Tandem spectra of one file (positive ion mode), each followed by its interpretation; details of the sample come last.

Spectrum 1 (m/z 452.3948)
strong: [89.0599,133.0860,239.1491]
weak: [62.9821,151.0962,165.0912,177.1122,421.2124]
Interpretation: Fragments: 239.1491 C10H23O6+, 165.0912 C10H13O2+, 151.0962 C6H15O4+. [M+NH4]+ of C24H50O6; probably CCCCCCCCCCCCCCOCCOCCOCCOCCOCCO or a near isomer. Likely class: Organooxygen compounds. (p = 0.74). Observed at 468 s.
Structure candidates for C24H50O6 [M+NH4]+, most likely first: CCCCCCCCCCCCCCOCCOCCOCCOCCOCCO 0.74; other 0.26

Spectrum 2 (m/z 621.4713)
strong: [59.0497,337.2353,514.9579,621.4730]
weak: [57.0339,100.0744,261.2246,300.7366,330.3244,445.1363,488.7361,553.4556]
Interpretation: Ion formula probably C35H66NaO7+. Observed at 478 s.

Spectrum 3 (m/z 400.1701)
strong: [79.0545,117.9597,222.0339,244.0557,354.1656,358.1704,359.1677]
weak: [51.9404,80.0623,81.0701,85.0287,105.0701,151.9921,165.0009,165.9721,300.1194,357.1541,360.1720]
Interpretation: Precursor loses CH2O2 to 354.1656. By mass alone: 105.0701 C8H9+, 85.0287 C4H5O2+, 81.0701 C6H9+, 79.0545 C6H7+. Observed at 470 s.

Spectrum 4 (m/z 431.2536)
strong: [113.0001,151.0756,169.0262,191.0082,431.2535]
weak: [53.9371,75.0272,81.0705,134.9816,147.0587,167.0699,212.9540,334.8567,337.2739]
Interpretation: Ion C20H41NaO6P+, likely [M+Na]+ of C20H41O6P; structure open. This scan alone may not settle the call. (p = 0.74). Observed at 467 s.
Structure candidates for C20H41O6P [M+Na]+, most likely first: CCCCCCCCCCCCCCCC1OCC(COP(=O)(O)OC)O1 (in silico) 0.10; other 0.90

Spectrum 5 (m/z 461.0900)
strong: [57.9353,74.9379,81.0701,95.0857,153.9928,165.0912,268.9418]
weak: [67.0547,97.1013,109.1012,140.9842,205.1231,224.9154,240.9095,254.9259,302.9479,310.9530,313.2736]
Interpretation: By mass alone: 109.1012 C8H13+, 97.1013 C7H13+, 95.0857 C7H11+, 81.0701 C6H9+, 67.0547 C5H7+. Observed at 469 s.

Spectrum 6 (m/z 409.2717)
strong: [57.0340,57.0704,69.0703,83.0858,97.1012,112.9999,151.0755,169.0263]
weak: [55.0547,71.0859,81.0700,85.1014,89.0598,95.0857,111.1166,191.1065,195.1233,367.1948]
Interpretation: Peaks explained: 169.0263 C4H10O5P+, 112.9999 CH6O4P+, 97.1012 C7H13+, 83.0858 C6H11+, 69.0703 C5H9+, 57.0704 C4H9+. Ion C20H42O6P+, likely [M+H]+ of C20H41O6P; structure open. (p = 0.89). Observed at 467 s.
Structure candidates for C20H41O6P [M+H]+, most likely first: CCCCCCCCCCCCCCCC1OCC(COP(=O)(O)OC)O1 (in silico) 0.19; other 0.81

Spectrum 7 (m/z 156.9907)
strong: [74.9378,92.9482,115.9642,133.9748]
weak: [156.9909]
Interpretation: Reads as inorganic or metal-containing ion. (p = 0.80). Observed at 473 s.

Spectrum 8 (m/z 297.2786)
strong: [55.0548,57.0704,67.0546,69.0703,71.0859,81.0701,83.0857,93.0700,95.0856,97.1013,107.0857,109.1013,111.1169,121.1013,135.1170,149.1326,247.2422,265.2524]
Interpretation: Precursor loses CH4O to 265.2524. Peaks explained: 247.2422 C18H31+, 97.1013 C7H13+, 69.0703 C5H9+. Tentatively the lipid FA 18:1 methyl ester (C19H36O2, [M+H]+). (p = 0.65). Observed at 477 s.

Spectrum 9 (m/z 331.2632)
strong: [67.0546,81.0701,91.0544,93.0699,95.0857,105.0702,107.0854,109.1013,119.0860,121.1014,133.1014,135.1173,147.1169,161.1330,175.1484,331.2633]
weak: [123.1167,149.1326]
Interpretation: Tentatively the lipid FA 22:4;O (C22H36O3, [M+H-H2O]+). (p = 0.84). Observed at 478 s.

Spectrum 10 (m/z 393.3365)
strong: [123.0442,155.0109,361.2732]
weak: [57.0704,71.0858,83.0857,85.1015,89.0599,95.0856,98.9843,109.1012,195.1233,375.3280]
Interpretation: Fragments: 123.0442 C7H7O2+, 71.0858 C5H11+, 57.0704 C4H9+. Ion C25H45O3+, likely [M+H]+ of C25H44O3; structure open. (p = 0.82). Observed at 468 s.
Structure candidates for C25H44O3 [M+H]+, most likely first: Miaolinolide, C=C1OC(=O)C(=CCCCCCCCCCCCCCCCCCCC)C1O 0.06; [3,4-di(nonoxy)phenyl]methanol, CCCCCCCCCOc1ccc(CO)cc1OCCCCCCCCC 0.04; other 0.90

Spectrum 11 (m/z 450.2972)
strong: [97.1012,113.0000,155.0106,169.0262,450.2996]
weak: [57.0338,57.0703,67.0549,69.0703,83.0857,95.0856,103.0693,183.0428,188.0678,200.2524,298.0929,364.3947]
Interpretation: Probably FA 18:2 amide of phenylalanine, C27H41NO3, as [M+Na]+. This ion alone may not settle the call. (p = 0.81). Observed at 473 s.

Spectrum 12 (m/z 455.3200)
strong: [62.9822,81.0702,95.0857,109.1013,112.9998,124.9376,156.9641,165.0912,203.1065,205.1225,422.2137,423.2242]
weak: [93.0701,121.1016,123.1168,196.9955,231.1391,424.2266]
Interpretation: By mass alone: 123.1168 C9H15+, 109.1013 C8H13+, 95.0857 C7H11+, 93.0701 C7H9+, 81.0702 C6H9+. Observed at 475 s.

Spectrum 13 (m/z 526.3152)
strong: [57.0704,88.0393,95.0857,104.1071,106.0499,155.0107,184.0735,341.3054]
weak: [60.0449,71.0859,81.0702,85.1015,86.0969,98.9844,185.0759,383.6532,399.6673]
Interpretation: Peaks explained: 341.3054 C21H41O3+, 184.0735 C5H15NO4P+, 106.0499 C3H8NO3+, 88.0393 C3H6NO2+. Tentatively the lipid LPS 18:0 (C24H48NO9P, [M+H]+). (p = 0.91). Observed at 471 s.

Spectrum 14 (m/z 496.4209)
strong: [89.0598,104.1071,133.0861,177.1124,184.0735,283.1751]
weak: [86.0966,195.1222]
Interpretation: Ion C26H58NO7+, likely [M+NH4]+ of C26H54O7; structure open. This scan alone may not settle the call. (p = 0.85). Observed at 467 s.
Structure candidates for C26H54O7 [M+NH4]+, most likely first: 3,6,9,12,15,18-Hexaoxadotriacontan-1-ol, CCCCCCCCCCCCCCOCCOCCOCCOCCOCCOCCO 0.28; CCCCCCCCCCCCC(C)OCCOCCOCCOCCOCCOCCO (in silico) 0.05; other 0.67

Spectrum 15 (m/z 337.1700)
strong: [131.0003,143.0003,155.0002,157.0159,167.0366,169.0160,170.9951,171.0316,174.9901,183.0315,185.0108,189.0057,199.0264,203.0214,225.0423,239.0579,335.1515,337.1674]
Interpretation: Probably not a sample metabolite as such: nickel adduct ion, NiC15H35O2S+. (p = 0.66). Observed at 474 s.

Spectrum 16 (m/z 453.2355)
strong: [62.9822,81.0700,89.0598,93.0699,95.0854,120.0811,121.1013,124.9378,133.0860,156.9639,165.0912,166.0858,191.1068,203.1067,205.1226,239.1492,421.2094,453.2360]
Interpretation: Precursor loses CH4O to 421.2094. By mass alone: 133.0860 C6H13O3+, 121.1013 C9H13+, 93.0699 C7H9+, 89.0598 C4H9O2+, 81.0700 C6H9+. Observed at 470 s.

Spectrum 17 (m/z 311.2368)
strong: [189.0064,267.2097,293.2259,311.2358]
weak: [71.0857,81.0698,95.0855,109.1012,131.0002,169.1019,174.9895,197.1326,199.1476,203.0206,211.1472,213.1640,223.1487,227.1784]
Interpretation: Precursor loses H2O to 293.2259. Ion formula C22H31O+; adduct and structure open. This scan alone may not settle the call. (p = 0.95). Observed at 465 s.

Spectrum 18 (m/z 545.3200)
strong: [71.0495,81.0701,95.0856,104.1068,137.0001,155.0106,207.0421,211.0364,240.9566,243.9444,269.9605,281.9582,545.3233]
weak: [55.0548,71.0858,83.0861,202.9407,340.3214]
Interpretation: Ion formula probably C26H51NaO8P+. This ion alone may not settle the call. (p = 0.53). Observed at 479 s.

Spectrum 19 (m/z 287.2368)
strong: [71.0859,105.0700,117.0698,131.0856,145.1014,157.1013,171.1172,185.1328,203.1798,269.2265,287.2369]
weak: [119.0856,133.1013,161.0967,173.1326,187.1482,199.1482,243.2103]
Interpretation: Precursor loses H2O to 269.2265. Peaks explained: 269.2265 C20H29+, 131.0856 C10H11+. Ion C20H31O+, likely [M+H-H2O]+ of C20H32O2; structure open. (p = 0.86). Observed at 469 s.

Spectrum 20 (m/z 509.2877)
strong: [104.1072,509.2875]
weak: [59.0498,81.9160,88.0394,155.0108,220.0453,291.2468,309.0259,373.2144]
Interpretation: Ion formula probably C24H46O9P+. This ion alone may not settle the call. Observed at 464 s.

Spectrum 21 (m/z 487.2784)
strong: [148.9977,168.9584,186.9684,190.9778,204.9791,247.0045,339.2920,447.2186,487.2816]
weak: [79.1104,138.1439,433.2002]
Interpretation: Ion formula probably C23H45NaO7P+. This scan alone may not settle the call. Some main peaks are unassigned, so the spectrum may be mixed. Observed at 474 s.

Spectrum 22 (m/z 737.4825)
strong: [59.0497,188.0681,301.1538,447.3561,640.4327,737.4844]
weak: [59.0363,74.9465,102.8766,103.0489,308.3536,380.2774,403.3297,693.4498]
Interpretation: Ion C40H66N4NaO7+, likely [M+Na]+ of C40H66N4O7; structure open. Likely class: Polypeptides. This ion alone may not settle the call. (p = 0.88). Observed at 473 s.

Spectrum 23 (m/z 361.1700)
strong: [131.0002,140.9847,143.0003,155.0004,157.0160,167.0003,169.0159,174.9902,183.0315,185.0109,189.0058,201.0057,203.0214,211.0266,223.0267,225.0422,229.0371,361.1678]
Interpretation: Probably not a sample metabolite as such: nickel adduct ion, NiC17H35O2S+. (p = 0.69). Observed at 468 s.

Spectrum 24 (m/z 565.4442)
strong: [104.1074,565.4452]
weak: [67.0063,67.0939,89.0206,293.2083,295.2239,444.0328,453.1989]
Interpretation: Ion formula probably C32H62NaO6+. This scan alone may not settle the call. Observed at 477 s.

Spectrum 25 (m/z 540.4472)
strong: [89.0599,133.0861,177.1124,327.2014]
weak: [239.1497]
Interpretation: Tentatively CCCCCCCCCCCCCCOCCOCCOCCOCCOCCOCCOCCO or a related isomer (C28H58O8, [M+NH4]+). Likely class: Organooxygen compounds. (p = 0.61). Observed at 465 s.
Structure candidates for C28H58O8 [M+NH4]+, most likely first: CCCCCCCCCCCCCCOCCOCCOCCOCCOCCOCCOCCO 0.61; other 0.39

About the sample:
Organism or sample type: Mus musculus
Mass spectrometer: Q Exactive
Run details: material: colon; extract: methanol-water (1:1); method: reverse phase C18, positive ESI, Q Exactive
Dataset: ABX 3D Mouse Plates 1-16
